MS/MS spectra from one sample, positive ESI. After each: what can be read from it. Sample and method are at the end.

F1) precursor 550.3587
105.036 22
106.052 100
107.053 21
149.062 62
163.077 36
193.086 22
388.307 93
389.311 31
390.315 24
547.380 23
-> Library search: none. No confident formula. Precursor loses C6H10O5 to 388.307. Elutes at 370 s.

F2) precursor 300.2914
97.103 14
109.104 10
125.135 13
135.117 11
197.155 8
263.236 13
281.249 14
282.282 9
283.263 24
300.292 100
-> The ion is C18H38NO2+. Elutes at 410 s.

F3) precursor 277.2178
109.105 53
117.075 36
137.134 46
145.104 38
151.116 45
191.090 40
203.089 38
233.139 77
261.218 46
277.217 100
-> Tentative composition C18H29O2+. This scan alone may not settle the call. Some main peaks are unassigned, so the spectrum may be mixed. Elutes at 370 s.

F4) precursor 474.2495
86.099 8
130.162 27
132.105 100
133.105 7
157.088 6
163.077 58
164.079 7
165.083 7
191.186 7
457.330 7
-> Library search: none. No confident formula. Small ions: 130.162 C8H20N+, 86.099 C5H12N+. Elutes at 369 s.

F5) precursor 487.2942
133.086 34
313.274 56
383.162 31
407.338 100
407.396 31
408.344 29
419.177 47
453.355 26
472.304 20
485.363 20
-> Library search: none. No confident formula. Precursor loses SO3 to 407.338. Elutes at 373 s.

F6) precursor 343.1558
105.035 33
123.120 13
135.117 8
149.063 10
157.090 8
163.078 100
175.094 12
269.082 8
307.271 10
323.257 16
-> [M+H]+ of C20H22O5; probably Di(propylene glycol) dibenzoate, CC(COCC(C)OC(=O)c1ccccc1)OC(=O)c1ccccc1 or a near isomer. Elutes at 346 s.
Peak formulas, by exact mass: 105.035 = C7H5O+; 135.117 = C10H15+; 163.078 = C10H11O2+ (C10H12O3 lost); 269.082 = C16H13O4+ (C4H10O lost)
Structure candidates for C20H22O5 [M+H]+, most likely first: 0.43 Di(propylene glycol) dibenzoate, CC(COCC(C)OC(=O)c1ccccc1)OC(=O)c1ccccc1; 0.06 2-(2-benzoyloxypropoxy)propyl benzoate, CC(COC(=O)c1ccccc1)OCC(C)OC(=O)c1ccccc1; 0.06 3-(3-benzoyloxypropoxy)propyl benzoate, O=C(OCCCOCCCOC(=O)c1ccccc1)c1ccccc1; 0.45 none of these

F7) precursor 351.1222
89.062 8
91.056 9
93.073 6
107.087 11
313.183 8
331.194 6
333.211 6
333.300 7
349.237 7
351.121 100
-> The ion is C19H20NaO5+. This ion alone may not settle the call. Elutes at 344 s.

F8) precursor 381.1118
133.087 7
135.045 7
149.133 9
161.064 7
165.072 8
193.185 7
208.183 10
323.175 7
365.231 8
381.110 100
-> Tentative composition C20H22KO5+. This ion alone may not settle the call. Elutes at 364 s.

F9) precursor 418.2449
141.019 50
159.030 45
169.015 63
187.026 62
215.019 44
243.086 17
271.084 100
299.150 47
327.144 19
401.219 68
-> C20H36NO8+; most likely C20H32O8 as [M+NH4]+. No structure assigned. Likely class: Carboxylic acids and derivatives. Elutes at 377 s.
Peak formulas, by exact mass: 141.019 = C6H5O4+; 159.030 = C6H7O5+; 169.015 = C7H5O5+; 187.026 = C7H7O6+; 215.019 = C8H7O7+; 299.150 = C15H23O6+ (C5H13NO2 lost); 401.219 = C20H33O8+ (NH3 lost)

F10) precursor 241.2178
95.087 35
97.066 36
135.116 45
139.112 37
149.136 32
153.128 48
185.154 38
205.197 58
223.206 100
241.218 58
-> The ion is C15H29O2+. Elutes at 410 s.

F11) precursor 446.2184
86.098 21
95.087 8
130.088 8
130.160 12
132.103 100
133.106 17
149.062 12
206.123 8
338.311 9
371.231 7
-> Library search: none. No confident formula. Small ions: 130.160 C8H20N+, 95.087 C7H11+, 86.098 C5H12N+. Possible markers: 86.098 (leucine or isoleucine immonium). Elutes at 329 s.

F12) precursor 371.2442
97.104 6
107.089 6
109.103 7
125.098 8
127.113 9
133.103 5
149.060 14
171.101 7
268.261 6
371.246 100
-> Tentative composition C20H35O6+. This ion alone may not settle the call. Elutes at 333 s.

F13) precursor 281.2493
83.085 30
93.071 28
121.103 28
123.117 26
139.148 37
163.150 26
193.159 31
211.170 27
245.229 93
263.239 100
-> Likely the lipid FA 18:2 (C18H32O2, [M+H]+). Elutes at 380 s.
Peak formulas, by exact mass: 83.085 = C6H11+ (C12H22O2 lost); 93.071 = C7H9+ (C11H24O2 lost); 121.103 = C9H13+ (C9H20O2 lost); 123.117 = C9H15+ (C9H18O2 lost); 139.148 = C10H19+ (C8H14O2 lost); 163.150 = C12H19+ (C6H14O2 lost); 193.159 = C13H21O+ (C5H12O lost); 211.170 = C13H23O2+ (C5H10 lost); 245.229 = C18H29+ (2 H2O lost); 263.239 = C18H31O+ (H2O lost)

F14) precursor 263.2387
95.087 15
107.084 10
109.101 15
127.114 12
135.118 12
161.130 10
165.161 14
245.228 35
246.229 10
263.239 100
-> The ion is C18H31O+. Elutes at 372 s.

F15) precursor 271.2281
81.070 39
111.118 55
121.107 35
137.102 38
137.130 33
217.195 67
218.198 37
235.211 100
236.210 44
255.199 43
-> Tentative composition C16H31O3+. Some main peaks are unassigned, so the spectrum may be mixed. Elutes at 332 s.

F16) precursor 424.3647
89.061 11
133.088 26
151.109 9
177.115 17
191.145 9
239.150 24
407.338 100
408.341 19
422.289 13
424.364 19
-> [M+NH4]+ of C22H46O6; probably Laureth-5, CCCCCCCCCCCCOCCOCCOCCOCCOCCO or a near isomer. Elutes at 388 s.
Peak formulas, by exact mass: 191.145 = C13H19O+; 239.150 = C10H23O6+ (C12H27N lost); 407.338 = C22H47O6+ (NH3 lost); 424.364 = C22H50NO6+ (precursor)
Structure candidates for C22H46O6 [M+NH4]+, most likely first: 0.80 Laureth-5, CCCCCCCCCCCCOCCOCCOCCOCCOCCO; 0.20 none of these

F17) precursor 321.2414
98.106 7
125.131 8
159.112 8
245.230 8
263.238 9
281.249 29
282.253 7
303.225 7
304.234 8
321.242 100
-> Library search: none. No confident formula. Elutes at 372 s.

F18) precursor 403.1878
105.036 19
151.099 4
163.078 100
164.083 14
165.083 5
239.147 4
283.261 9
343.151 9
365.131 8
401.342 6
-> Tentative composition C21H27N2O6+. This scan alone may not settle the call. Elutes at 372 s.
Peak formulas, by exact mass: 105.036 = C7H5O+; 163.078 = C10H11O2+; 239.147 = C17H19O+ (C4H8N2O5 lost)

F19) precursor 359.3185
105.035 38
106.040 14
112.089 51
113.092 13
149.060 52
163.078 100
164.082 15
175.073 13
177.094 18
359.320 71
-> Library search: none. No confident formula. Elutes at 343 s.

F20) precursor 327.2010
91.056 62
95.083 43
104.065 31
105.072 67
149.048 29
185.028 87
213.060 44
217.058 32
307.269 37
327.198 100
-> Tentative composition C18H31O3S+. Some main peaks are unassigned, so the spectrum may be mixed. Elutes at 374 s.

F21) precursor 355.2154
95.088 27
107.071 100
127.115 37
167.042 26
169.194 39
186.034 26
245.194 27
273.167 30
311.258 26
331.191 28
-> Tentative composition C16H35O6S+. This scan alone may not settle the call. Elutes at 362 s.

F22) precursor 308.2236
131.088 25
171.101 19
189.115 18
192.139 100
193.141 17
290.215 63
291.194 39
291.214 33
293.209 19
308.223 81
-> Tentative composition C18H30NO3+. Elutes at 343 s.
Peak formulas, by exact mass: 131.088 = C10H11+ (C8H19NO3 lost); 171.101 = C9H15O3+ (C9H15N lost); 192.139 = C12H18NO+ (C6H12O2 lost); 290.215 = C18H28NO2+ (H2O lost); 308.223 = C18H30NO3+ (precursor)

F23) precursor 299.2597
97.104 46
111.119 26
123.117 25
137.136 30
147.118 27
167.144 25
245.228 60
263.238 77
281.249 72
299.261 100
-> The ion is C18H35O3+. Elutes at 407 s.
Peak formulas, by exact mass: 111.119 = C8H15+ (C10H20O3 lost); 123.117 = C9H15+ (C9H20O3 lost); 147.118 = C11H15+ (C7H20O3 lost); 167.144 = C11H19O+ (C7H16O2 lost); 245.228 = C18H29+ (3 H2O lost); 263.238 = C18H31O+ (2 H2O lost); 281.249 = C18H33O2+ (H2O lost); 299.261 = C18H35O3+ (precursor)

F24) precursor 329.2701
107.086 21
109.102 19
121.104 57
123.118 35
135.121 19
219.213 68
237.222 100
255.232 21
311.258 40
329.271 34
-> Likely the lipid MG 16:1 (C19H36O4, [M+H]+). Elutes at 411 s.
Peak formulas, by exact mass: 107.086 = C8H11+; 109.102 = C8H13+; 123.118 = C9H15+; 219.213 = C16H27+ (C3H10O4 lost); 237.222 = C16H29O+ (C3H8O3 lost); 255.232 = C16H31O2+ (C3H6O2 lost); 311.258 = C19H35O3+ (H2O lost); 329.271 = C19H37O4+ (precursor)

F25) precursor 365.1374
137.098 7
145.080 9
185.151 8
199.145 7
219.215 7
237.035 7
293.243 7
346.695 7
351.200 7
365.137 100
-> The ion is C20H22NaO5+. This ion alone may not settle the call. Elutes at 353 s.

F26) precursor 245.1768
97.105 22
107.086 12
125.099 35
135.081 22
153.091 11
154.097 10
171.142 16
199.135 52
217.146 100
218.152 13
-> Tentatively Diethyl azelate, CCOC(=O)CCCCCCCC(=O)OCC (C13H24O4, [M+H]+). Likely class: Fatty Acyls. Elutes at 337 s.
Peak formulas, by exact mass: 107.086 = C8H11+ (C5H14O4 lost); 125.099 = C8H13O+ (C5H12O3 lost); 199.135 = C11H19O3+ (C2H6O lost); 217.146 = C11H21O4+ (C2H4 lost)
Structure candidates for C13H24O4 [M+H]+, most likely first: 0.63 Diethyl azelate, CCOC(=O)CCCCCCCC(=O)OCC; 0.04 diethyl 2-methyloctanedioate, CCOC(=O)CCCCCC(C)C(=O)OCC; 0.33 none of these

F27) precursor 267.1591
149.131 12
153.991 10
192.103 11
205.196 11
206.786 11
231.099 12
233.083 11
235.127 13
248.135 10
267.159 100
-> The ion is C13H24NaO4+. This ion alone may not settle the call. Elutes at 338 s.

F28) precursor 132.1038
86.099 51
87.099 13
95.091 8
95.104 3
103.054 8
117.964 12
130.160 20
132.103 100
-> The ion is C6H14NO2+. This scan alone may not settle the call. Elutes at 352 s.

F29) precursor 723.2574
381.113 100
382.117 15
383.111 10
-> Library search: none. Candidate ion formulas, none certain: C34H43O17+ 0.24. Elutes at 365 s.

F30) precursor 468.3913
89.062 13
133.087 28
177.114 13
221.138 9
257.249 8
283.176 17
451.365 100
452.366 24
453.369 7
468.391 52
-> [M+NH4]+ of C24H50O7; a weak lead is Hexaethylene glycol monododecyl ether, CCCCCCCCCCCCOCCOCCOCCOCCOCCOCCO or something close to it. Likely class: Organooxygen compounds. Elutes at 387 s.
Peak formulas, by exact mass: 257.249 = C16H33O2+; 283.176 = C12H27O7+ (C12H27N lost); 451.365 = C24H51O7+ (NH3 lost); 468.391 = C24H54NO7+ (precursor)
Structure candidates for C24H50O7 [M+NH4]+, most likely first: 0.67 Hexaethylene glycol monododecyl ether, CCCCCCCCCCCCOCCOCCOCCOCCOCCOCCO; 0.33 none of these

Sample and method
Sample origin: Homo sapiens
MS platform: maXis
Preparation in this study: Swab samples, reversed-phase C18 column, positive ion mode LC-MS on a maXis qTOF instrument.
Sample metadata: method: C18 column, positive mode, maXis; material: skin swab, head
Dataset: Surferbiome Morocco
MassIVE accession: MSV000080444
